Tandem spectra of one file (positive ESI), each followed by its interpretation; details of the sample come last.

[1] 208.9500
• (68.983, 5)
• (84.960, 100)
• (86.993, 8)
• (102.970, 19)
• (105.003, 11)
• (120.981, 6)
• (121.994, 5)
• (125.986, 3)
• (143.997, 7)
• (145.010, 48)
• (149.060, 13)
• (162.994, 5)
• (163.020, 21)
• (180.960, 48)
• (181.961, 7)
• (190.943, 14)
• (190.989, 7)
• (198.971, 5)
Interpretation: Likely inorganic or metal-containing ion. (p = 0.80). Observed at 16 s.

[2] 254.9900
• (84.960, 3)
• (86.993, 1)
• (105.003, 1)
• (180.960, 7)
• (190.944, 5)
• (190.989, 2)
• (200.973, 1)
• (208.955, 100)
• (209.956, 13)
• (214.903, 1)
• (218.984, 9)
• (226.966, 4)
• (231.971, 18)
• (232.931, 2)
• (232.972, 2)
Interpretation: Likely inorganic or metal-containing ion. (p = 0.80). Observed at 16 s.

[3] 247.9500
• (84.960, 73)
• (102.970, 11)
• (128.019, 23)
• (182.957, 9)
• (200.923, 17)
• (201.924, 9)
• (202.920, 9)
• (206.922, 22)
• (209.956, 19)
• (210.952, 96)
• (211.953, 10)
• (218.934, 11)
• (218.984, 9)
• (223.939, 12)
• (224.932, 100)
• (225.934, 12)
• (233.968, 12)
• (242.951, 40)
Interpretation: Likely inorganic or metal-containing ion. (p = 0.80). Observed at 16 s.

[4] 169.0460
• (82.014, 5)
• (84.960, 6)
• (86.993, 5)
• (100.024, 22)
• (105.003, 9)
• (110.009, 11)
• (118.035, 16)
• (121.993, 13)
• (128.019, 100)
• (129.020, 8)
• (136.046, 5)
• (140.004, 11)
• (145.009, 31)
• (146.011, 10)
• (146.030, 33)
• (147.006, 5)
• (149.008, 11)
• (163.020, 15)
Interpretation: Probably not a sample metabolite as such: magnesium adduct ion, MgC5H9N2O3+. (p = 0.93). Observed at 16 s.

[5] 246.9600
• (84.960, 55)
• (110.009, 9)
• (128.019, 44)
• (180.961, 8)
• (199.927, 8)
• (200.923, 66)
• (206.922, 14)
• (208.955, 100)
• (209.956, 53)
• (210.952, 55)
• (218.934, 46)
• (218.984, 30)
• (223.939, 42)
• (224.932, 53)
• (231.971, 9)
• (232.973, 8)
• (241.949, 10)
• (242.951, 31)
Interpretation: Likely inorganic or metal-containing ion. (p = 0.80). Observed at 17 s.

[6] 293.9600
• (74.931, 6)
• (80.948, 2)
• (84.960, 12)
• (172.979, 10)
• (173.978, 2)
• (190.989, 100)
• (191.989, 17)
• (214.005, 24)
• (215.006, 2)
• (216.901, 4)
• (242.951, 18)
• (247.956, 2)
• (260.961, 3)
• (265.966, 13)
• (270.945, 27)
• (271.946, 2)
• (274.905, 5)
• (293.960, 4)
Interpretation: Likely inorganic or metal-containing ion. (p = 0.80). Observed at 17 s.

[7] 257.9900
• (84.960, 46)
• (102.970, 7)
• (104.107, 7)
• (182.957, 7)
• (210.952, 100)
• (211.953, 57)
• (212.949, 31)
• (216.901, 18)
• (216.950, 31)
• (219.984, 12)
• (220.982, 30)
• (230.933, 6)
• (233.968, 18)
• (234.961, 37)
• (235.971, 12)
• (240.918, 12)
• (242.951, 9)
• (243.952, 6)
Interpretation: Likely inorganic or metal-containing ion. (p = 0.65). Observed at 18 s.

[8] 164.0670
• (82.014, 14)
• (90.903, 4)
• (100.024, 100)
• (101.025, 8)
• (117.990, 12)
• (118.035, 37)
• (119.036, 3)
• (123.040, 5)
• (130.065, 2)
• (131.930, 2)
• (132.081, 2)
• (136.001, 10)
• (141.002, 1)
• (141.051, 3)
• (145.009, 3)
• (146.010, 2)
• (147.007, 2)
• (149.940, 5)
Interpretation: Probably not a sample metabolite as such: magnesium adduct ion, MgC6H10N3O+. (p = 0.56). Observed at 18 s.

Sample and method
Source given for the study: C57BL/6N
Instrument: Q Exactive
Sample: time: pre sleep deprivation; latitude and longitude as deposited: 42.06 N, 87.67 W; material: drinking water; method: C18 reverse phase, positive mode, Q Exactive; extract: methanol-water (1:1)
Study: ONR Primary - Stool
